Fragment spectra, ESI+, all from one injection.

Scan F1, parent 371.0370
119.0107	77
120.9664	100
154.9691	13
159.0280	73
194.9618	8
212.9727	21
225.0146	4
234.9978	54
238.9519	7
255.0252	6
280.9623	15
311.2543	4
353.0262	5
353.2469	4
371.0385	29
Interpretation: [M+Na]+ of C10H13N4O8P, probably Inosine-5'-monophosphate, O=c1nc[nH]c2c1ncn2C1OC(COP(=O)(O)O)C(O)C1O. tR 24 s.
Peak formulas, by exact mass: 371.0385: precursor; 353.0262: C10H11N4NaO7P+ (H2O lost); 159.0280: C5H4N4NaO+; 119.0107: C5H4NaO2+
Ranked candidates for C10H13N4O8P [M+Na]+: Inosine-5'-monophosphate, O=c1nc[nH]c2c1ncn2C1OC(COP(=O)(O)O)C(O)C1O (71%); none of these (29%)

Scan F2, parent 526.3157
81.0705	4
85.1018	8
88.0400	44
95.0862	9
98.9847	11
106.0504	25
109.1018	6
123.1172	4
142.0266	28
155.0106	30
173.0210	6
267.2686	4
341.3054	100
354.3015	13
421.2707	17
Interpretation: A weak lead: LPS 18:0, C24H48NO9P, [M+H]+. tR 582 s.
Peak formulas, by exact mass: 354.3015: C21H40NO3+; 341.3054: C21H41O3+; 267.2686: C18H35O+; 173.0210: C3H10O6P+; 155.0106: C3H8O5P+; 142.0266: C2H9NO4P+; 123.1172: C9H15+; 109.1018: C8H13+; 106.0504: C3H8NO3+; 98.9847: H4O4P+; 95.0862: C7H11+; 88.0400: C3H6NO2+; 85.1018: C6H13+; 81.0705: C6H9+

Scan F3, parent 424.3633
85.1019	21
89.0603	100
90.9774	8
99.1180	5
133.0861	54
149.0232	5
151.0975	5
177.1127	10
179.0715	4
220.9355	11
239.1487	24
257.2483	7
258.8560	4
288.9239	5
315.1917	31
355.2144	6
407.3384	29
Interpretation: Likely Laureth-5, CCCCCCCCCCCCOCCOCCOCCOCCOCCO or a close isomer (C22H46O6, [M+NH4]+). Likely class: Organooxygen compounds. tR 593 s.
Peak formulas, by exact mass: 407.3384: C22H47O6+ (NH3 lost); 239.1487: C10H23O6+; 151.0975: C6H15O4+; 99.1180: C7H15+; 85.1019: C6H13+
Ranked candidates for C22H46O6 [M+NH4]+: Laureth-5, CCCCCCCCCCCCOCCOCCOCCOCCOCCO (79%); none of these (21%)

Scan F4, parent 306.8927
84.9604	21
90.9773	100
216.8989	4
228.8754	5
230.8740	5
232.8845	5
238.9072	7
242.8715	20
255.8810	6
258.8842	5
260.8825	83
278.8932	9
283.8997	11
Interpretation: Reads as inorganic or metal-containing ion. tR 825 s.

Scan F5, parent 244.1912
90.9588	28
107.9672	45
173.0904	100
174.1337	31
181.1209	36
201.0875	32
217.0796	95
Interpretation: Best ion formula, uncertain: C13H26NO3+. This scan alone may not settle the call. tR 297 s.

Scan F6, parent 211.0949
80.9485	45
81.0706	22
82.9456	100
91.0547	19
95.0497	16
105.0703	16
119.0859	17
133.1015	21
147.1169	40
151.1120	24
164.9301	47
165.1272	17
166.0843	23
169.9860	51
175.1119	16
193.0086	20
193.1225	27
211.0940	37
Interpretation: Low-mass fragments fit 151.1120 C10H15O+, 133.1015 C10H13+, 119.0859 C9H11+, 81.0706 C6H9+. No confident formula. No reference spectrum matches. tR 19 s.

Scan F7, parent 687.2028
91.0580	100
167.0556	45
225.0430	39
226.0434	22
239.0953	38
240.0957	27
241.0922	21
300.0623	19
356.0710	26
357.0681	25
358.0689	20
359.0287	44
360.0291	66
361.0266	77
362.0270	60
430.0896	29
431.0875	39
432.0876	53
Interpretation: No confident formula. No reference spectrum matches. tR 812 s.

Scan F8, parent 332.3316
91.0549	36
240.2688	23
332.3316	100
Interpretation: [M]+ of C23H42N: Benzyl-dimethyl-tetradecylammonium, CCCCCCCCCCCCCC[N+](C)(C)Cc1ccccc1, or an isomer much like it. Likely class: Benzene and substituted derivatives. tR 587 s.
Peak formulas, by exact mass: 332.3316: precursor; 240.2688: C16H34N+ (C7H8 lost); 91.0549: C7H7+
Ranked candidates for C23H42N [M]+: Benzyl-dimethyl-tetradecylammonium, CCCCCCCCCCCCCC[N+](C)(C)Cc1ccccc1 (97%); none of these (3%)

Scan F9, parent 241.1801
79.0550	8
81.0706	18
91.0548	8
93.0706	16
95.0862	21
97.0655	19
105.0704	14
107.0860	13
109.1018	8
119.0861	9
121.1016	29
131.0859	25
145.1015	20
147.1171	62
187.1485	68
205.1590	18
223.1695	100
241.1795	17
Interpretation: A weak lead: FA 14:2;O, C14H24O3, [M+H]+. tR 451 s.
Peak formulas, by exact mass: 241.1795: precursor; 223.1695: C14H23O2+ (H2O lost); 205.1590: C14H21O+ (2 H2O lost); 187.1485: C14H19+ (3 H2O lost); 147.1171: C11H15+ (C3H10O3 lost); 145.1015: C11H13+ (C3H12O3 lost); 131.0859: C10H11+; 121.1016: C9H13+; 119.0861: C9H11+; 109.1018: C8H13+; 107.0860: C8H11+; 105.0704: C8H9+; 97.0655: C6H9O+; 95.0862: C7H11+; 93.0706: C7H9+; 91.0548: C7H7+; 81.0706: C6H9+; 79.0550: C6H7+

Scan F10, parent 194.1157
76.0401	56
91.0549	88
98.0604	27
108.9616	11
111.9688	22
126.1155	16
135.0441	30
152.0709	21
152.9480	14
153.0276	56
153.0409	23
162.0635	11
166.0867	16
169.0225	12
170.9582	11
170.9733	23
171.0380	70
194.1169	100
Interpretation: Best ion formula, uncertain: C9H17NNaO2+. This ion alone may not settle the call. tR 166 s.

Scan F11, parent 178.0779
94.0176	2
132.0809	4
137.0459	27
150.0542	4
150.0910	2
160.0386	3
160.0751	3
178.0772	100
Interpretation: No confident formula. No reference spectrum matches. tR 376 s.

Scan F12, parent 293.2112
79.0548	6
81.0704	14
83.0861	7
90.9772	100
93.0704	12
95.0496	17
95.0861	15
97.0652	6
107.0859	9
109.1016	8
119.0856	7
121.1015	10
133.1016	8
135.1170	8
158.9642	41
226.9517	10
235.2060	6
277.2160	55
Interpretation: The ion is C18H29O3+. This scan alone may not settle the call. Some main peaks are unassigned, so the spectrum may be mixed. tR 529 s.

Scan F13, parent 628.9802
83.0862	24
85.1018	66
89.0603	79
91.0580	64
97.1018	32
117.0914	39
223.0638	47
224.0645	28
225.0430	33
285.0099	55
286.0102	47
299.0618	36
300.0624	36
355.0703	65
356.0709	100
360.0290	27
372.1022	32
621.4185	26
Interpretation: Low-mass fragments fit 117.0914 C6H13O2+, 97.1018 C7H13+, 89.0603 C4H9O2+, 85.1018 C6H13+, 83.0862 C6H11+. Possible markers: 89.0603 (polyethylene glycol unit). No confident formula. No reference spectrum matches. tR 641 s.

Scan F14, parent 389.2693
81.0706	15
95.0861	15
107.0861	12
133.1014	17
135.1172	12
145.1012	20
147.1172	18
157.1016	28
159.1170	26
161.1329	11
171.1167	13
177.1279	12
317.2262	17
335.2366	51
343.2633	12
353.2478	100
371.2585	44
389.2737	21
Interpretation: Likely CC(CCC(=O)O)C1CCC2C3C(O)C(O)C4CC(O)CCC4(C)C3CC(O)C12C or a close isomer (C24H40O6, [M+H-2H2O]+). Likely class: Steroids and steroid derivatives. tR 435 s.
Peak formulas, by exact mass: 389.2737: precursor; 371.2585: C24H35O3+ (H2O lost); 353.2478: C24H33O2+ (2 H2O lost); 343.2633: C23H35O2+ (CH2O2 lost); 317.2262: C24H29+ (H8O4 lost); 177.1279: C12H17O+; 171.1167: C13H15+; 161.1329: C12H17+; 159.1170: C12H15+; 157.1016: C12H13+; 147.1172: C11H15+; 145.1012: C11H13+; 135.1172: C10H15+; 133.1014: C10H13+; 107.0861: C8H11+; 95.0861: C7H11+; 81.0706: C6H9+
Ranked candidates: 3beta,7alpha,12alpha-Trihydroxychol-5-en-24-oic Acid, CC(CCC(=O)O)C1CCC2C3C(O)C=C4CC(O)CCC4(C)C3CC(O)C12C as [M+H-H2O]+ (11%); CC(CCC(=O)O)C1CCC2C3C(O)C(O)C4CC(O)CCC4(C)C3CC(O)C12C as [M+H-2H2O]+ (5%); CC(CCC(=O)O)C1CCC2C3C(=O)C(O)C4CC(O)CCC4(C)C3CCC12C as [M+H-H2O]+ (4%); none of these (80%)

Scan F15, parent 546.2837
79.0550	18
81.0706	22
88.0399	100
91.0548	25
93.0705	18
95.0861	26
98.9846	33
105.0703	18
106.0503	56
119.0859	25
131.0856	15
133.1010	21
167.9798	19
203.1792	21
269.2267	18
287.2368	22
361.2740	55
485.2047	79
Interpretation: Probably LPS 20:4, C26H44NO9P, as [M+H]+. tR 539 s.
Peak formulas, by exact mass: 361.2740: C23H37O3+; 287.2368: C20H31O+; 269.2267: C20H29+; 203.1792: C15H23+; 133.1010: C10H13+; 131.0856: C10H11+; 119.0859: C9H11+; 106.0503: C3H8NO3+; 105.0703: C8H9+; 98.9846: H4O4P+; 95.0861: C7H11+; 93.0705: C7H9+; 91.0548: C7H7+; 88.0399: C3H6NO2+; 81.0706: C6H9+; 79.0550: C6H7+

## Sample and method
Sample origin: Mus musculus
Instrument: Q Exactive
Study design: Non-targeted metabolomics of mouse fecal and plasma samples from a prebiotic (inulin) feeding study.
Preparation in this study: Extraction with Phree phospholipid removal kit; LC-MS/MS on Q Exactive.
Treatment: inulin prebiotic
Extract: Phree phospholipid removal kit
Material: plasma
Study: Plasma and Fecal Samples
Repository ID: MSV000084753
